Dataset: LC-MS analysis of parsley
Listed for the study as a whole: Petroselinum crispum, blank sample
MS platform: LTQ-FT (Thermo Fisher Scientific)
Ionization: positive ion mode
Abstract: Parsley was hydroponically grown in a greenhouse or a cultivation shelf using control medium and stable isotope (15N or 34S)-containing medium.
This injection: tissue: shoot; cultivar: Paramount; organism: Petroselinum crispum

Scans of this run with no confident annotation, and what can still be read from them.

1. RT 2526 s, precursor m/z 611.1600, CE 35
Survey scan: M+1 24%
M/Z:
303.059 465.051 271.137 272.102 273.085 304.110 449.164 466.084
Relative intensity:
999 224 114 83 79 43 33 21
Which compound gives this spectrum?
Tentative composition C27H31O16+. This scan alone may not settle the call.

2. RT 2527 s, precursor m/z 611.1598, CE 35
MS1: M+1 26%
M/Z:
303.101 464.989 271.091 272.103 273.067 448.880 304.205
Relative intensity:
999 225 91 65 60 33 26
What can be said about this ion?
Tentative composition C27H31O16+. This scan alone may not settle the call.
Peaks: 303.101 = C20H15O3+

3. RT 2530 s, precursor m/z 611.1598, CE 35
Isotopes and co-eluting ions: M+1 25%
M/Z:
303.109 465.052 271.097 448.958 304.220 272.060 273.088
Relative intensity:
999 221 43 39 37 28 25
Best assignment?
Tentative composition C27H31O16+. This scan alone may not settle the call.
Peaks: 271.097 = C16H15O4+; 303.109 = C13H19O8+; 465.052 = C16H17O16+ loss of C11H14

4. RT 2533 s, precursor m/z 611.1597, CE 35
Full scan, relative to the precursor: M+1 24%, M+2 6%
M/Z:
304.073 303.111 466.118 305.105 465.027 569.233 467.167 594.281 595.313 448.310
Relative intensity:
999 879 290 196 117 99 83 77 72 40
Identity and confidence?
Composition C27H31O16+; not identified further. This scan alone may not settle the call.

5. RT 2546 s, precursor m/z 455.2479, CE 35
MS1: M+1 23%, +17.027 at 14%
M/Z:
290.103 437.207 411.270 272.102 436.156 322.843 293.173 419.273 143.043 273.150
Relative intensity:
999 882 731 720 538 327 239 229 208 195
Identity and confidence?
Neutral losses: HCl to 419.273. No formula scored well. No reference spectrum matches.

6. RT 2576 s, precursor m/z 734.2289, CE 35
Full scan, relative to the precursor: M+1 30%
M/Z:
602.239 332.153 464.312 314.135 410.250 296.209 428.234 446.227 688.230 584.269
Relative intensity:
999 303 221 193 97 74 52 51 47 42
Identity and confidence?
Formula candidates: C26H46N3O17P2+ (score 0.88, explains 96%). The first would be C26H45N3O17P2 as [M+H]+. Assuming C26H46N3O17P2+: fragment formulas: 464.312 C25H42N3O5+, 296.209 C12H31N3O3P+. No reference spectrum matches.

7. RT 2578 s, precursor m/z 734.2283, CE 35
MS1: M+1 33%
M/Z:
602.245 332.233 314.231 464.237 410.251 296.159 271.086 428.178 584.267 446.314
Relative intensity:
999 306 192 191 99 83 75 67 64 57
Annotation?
Formula candidates: C26H46N3O17P2+ (score 0.24, explains 95%). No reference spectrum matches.

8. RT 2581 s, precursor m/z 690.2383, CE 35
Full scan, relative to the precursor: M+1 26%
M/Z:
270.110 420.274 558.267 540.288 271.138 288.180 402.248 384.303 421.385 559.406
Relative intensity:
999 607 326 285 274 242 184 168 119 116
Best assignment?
Formula candidates: C25H46N3O15P2+ (score 0.22, explains 81%). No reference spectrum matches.

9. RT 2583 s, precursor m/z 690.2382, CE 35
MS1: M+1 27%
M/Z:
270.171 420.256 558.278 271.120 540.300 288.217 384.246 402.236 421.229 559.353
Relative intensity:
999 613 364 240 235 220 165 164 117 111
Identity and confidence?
Formula candidates: C25H46N3O15P2+ (score 0.27, explains 80%). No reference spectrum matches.

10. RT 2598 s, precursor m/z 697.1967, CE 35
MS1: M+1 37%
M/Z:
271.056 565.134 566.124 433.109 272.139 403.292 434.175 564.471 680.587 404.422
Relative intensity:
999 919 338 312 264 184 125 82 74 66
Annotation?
Tentative composition C31H37O18+.

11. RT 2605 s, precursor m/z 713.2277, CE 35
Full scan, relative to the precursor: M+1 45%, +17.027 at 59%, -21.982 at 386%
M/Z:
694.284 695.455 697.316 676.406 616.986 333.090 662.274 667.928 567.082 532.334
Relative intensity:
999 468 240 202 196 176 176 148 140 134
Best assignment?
Tentative composition C32H41O18+. Some main peaks are unassigned, so the spectrum may be mixed.

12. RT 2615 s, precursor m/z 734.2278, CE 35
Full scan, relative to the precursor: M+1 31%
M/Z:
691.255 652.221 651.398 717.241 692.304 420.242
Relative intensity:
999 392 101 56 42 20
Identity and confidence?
Formula candidates: C26H46N3O17P2+ (score 0.21, explains 70%); C27H45NO20P+ (score 0.19, explains 65%). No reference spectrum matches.

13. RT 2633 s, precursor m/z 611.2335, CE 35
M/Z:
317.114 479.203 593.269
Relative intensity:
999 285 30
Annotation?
Formula candidates: C37H34F3N2OS+ (score 0.48, explains 92%). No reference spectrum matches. The spectrum may be mixed.

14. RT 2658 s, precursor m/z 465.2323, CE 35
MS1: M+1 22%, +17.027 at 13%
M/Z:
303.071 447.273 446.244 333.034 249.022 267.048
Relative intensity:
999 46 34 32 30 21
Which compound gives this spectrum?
Formula candidates: C20H34N4NaO7+ (score 0.11, explains 67%). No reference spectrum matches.

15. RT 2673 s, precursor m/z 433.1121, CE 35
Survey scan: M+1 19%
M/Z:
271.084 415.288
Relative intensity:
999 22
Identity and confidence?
Tentative composition C21H21O10+. This scan alone may not settle the call. Some main peaks are unassigned, so the spectrum may be mixed.

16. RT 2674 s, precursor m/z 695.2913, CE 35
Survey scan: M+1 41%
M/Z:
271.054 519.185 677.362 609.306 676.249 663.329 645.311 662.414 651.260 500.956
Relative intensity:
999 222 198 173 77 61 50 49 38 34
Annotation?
Formula candidates: C42H42F3N2O2S+ (score 0.37, explains 58%). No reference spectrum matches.

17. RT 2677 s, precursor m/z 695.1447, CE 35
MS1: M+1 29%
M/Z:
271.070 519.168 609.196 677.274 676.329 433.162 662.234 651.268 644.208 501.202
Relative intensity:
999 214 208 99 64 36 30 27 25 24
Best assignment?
Formula candidates: C22H37N2O19P2+ (score 0.17, explains 63%). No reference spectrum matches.

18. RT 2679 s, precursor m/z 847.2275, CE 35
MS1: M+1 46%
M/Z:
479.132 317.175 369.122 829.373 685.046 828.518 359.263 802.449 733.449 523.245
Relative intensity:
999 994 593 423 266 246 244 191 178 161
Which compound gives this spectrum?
Tentative composition C39H43O21+. Some main peaks are unassigned, so the spectrum may be mixed.

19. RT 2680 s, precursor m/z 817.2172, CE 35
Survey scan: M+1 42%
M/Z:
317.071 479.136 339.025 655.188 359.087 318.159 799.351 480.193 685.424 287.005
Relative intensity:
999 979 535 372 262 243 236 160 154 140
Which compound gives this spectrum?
Tentative composition C38H41O20+.
Peaks: 317.071 = C9H17O12+; 479.136 = C26H23O9+; 480.193 = C31H28O5+•; 655.188 = C29H35O17+ loss of C9H6O3

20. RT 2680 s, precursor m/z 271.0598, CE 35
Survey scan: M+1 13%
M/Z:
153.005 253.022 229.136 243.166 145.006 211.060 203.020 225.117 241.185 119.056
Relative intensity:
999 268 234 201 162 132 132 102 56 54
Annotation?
Tentative composition C15H11O5+. This scan alone may not settle the call. Some main peaks are unassigned, so the spectrum may be mixed.

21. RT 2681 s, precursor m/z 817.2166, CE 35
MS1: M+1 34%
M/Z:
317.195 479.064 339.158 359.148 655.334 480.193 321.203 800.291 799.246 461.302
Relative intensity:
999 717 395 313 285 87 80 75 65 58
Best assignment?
Tentative composition C38H41O20+. This scan alone may not settle the call.
Peaks: 317.195 = C16H29O6+; 339.158 = C21H23O4+; 359.148 = C20H23O6+

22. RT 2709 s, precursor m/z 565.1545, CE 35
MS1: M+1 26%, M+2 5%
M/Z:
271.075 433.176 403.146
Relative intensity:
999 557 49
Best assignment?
Tentative composition C26H29O14+.
Possible structures for C26H28O14 [M+H]+ (probability): CC(=O)OCC1OC(OC2=CC(=O)c3c(O)c(C)c(C)c(O)c3C2=O)C(OC(C)=O)C(OC(C)=O)C1OC(C)=O: 0.17; something else: 0.83
Peaks: 271.075 = C19H11O2+

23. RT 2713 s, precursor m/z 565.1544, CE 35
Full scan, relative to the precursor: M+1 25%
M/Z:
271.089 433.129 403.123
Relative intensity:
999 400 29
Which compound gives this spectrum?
Tentative composition C26H29O14+. This scan alone may not settle the call. Some main peaks are unassigned, so the spectrum may be mixed.

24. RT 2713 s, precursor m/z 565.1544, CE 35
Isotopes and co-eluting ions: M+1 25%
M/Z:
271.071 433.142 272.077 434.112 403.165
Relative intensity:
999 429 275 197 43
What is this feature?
Tentative composition C26H29O14+. This scan alone may not settle the call. Some main peaks are unassigned, so the spectrum may be mixed.

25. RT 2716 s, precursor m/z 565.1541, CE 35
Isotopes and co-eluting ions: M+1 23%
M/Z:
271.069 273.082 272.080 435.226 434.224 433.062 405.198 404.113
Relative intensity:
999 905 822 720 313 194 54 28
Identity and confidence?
Tentative composition C26H29O14+. This scan alone may not settle the call. Some main peaks are unassigned, so the spectrum may be mixed.

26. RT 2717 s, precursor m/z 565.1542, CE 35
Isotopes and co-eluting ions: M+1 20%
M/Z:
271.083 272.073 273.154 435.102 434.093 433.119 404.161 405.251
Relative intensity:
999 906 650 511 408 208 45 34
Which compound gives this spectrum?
Tentative composition C26H29O14+. This scan alone may not settle the call.

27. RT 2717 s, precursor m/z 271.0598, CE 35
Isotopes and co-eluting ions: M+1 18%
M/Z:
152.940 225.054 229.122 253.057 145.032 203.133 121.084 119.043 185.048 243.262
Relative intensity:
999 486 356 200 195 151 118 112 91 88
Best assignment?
Tentative composition C15H11O5+. Some main peaks are unassigned, so the spectrum may be mixed.

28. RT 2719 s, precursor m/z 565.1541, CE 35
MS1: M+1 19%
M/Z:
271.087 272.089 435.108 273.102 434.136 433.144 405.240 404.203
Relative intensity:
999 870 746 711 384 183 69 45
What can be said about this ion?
Tentative composition C26H29O14+. This scan alone may not settle the call.
Peaks: 272.089 = C12H16O7+•; 434.136 = C25H22O7+•; 435.108 = C24H19O8+ loss of C2H10O6

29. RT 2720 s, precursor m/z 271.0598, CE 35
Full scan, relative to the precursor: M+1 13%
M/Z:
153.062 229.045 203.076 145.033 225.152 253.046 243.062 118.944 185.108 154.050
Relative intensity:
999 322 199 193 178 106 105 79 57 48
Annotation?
Tentative composition C15H11O5+. This scan alone may not settle the call. Some main peaks are unassigned, so the spectrum may be mixed.

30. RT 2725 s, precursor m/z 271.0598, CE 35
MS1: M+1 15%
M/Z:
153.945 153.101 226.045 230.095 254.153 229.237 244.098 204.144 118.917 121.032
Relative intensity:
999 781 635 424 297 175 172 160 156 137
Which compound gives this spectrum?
Tentative composition C15H11O5+. This scan alone may not settle the call. Some main peaks are unassigned, so the spectrum may be mixed.

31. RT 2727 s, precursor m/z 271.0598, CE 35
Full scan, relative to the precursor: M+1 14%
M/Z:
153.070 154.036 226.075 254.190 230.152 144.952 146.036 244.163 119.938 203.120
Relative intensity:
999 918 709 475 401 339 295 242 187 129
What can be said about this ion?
Tentative composition C15H11O5+.

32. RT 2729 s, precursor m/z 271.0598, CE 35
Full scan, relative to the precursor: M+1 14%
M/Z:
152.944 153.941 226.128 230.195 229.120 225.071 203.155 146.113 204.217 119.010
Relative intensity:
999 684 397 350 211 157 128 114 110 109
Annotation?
Tentative composition C15H11O5+. This scan alone may not settle the call.

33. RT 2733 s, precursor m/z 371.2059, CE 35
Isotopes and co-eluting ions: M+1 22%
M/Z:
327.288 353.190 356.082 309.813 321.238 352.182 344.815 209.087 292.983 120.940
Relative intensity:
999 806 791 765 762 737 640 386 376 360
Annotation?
No formula scored well. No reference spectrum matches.

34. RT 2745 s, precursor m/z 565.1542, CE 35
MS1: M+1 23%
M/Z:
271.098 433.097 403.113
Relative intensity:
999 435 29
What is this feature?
Composition C26H29O14+; not identified further. This scan alone may not settle the call.
